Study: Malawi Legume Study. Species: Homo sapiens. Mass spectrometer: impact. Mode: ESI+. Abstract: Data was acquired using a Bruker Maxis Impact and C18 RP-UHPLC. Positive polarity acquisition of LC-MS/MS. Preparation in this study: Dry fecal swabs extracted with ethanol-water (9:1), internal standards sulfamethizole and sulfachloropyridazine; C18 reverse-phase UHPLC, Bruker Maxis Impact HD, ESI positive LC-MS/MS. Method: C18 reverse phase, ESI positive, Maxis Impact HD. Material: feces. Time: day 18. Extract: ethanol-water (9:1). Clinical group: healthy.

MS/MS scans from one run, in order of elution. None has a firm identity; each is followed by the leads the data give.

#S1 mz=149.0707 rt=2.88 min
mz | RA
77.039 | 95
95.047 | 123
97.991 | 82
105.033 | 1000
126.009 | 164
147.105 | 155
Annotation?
Best ion formula, uncertain: C8H9N2O+. This scan alone may not settle the call. Confidence 0.65.
Peak assignments: 77.039 = C6H5+ (C2H4N2O lost); 105.033 = C7H5O+ (CH4N2 lost)

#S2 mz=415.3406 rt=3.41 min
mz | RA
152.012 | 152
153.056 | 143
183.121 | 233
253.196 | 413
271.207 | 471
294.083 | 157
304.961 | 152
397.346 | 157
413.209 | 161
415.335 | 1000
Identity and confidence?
Unknown.

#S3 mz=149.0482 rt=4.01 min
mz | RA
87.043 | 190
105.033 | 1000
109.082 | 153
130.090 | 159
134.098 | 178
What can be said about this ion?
Fragments with one fitting formula: 87.043 C4H7O2+.

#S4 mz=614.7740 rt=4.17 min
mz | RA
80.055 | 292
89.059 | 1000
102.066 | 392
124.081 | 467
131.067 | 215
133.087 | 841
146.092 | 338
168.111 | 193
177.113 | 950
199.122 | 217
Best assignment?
Fragments with one fitting formula: 89.059 C4H9O2+.

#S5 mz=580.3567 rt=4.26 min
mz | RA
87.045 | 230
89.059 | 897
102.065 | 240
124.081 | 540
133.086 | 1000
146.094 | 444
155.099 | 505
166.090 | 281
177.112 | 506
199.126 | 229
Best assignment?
Fragments with one fitting formula: 102.065 C3H8N3O+, 89.059 C4H9O2+, 87.045 C4H7O2+.

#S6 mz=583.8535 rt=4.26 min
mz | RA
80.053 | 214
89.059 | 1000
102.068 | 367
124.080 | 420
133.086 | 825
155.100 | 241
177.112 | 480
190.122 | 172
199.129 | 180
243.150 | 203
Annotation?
Fragments with one fitting formula: 89.059 C4H9O2+.

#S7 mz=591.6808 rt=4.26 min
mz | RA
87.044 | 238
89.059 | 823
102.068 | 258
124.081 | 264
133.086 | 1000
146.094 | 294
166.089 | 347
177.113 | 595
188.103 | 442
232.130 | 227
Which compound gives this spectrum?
Fragments with one fitting formula: 89.059 C4H9O2+, 87.044 C4H7O2+.

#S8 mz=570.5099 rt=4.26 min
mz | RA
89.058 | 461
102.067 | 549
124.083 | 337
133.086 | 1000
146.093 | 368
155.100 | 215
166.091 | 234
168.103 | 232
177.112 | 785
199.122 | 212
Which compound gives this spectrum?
Fragments with one fitting formula: 168.103 C9H14NO2+, 89.058 C4H9O2+.

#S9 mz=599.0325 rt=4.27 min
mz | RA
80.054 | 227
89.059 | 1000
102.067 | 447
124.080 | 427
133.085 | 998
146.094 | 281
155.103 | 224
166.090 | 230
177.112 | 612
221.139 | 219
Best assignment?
Fragments with one fitting formula: 89.059 C4H9O2+.

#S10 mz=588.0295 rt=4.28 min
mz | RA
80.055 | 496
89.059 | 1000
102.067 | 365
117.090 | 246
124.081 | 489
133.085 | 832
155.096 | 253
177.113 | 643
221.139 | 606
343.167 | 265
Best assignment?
Fragments with one fitting formula: 89.059 C4H9O2+.

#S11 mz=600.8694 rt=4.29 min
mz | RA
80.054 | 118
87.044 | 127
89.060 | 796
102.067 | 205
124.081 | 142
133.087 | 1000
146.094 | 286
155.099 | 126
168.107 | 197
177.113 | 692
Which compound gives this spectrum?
Fragments with one fitting formula: 89.060 C4H9O2+, 87.044 C4H7O2+.

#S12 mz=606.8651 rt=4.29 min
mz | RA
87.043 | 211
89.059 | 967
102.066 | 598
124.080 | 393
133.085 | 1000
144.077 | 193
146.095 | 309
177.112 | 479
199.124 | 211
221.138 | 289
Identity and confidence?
Fragments with one fitting formula: 89.059 C4H9O2+, 87.043 C4H7O2+.

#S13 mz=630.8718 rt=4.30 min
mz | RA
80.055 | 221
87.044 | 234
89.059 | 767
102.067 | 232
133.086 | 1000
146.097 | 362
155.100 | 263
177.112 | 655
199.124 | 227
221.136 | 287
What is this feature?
Fragments with one fitting formula: 146.097 C10H12N+, 89.059 C4H9O2+, 87.044 C4H7O2+.

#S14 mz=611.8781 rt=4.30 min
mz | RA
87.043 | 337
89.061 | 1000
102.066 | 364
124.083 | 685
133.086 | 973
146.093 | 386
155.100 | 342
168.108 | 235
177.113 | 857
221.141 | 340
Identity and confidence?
Fragments with one fitting formula: 89.061 C4H9O2+, 87.043 C4H7O2+.

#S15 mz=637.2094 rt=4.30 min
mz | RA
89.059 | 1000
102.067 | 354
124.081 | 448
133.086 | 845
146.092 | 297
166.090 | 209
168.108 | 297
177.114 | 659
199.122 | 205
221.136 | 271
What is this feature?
Fragments with one fitting formula: 89.059 C4H9O2+.
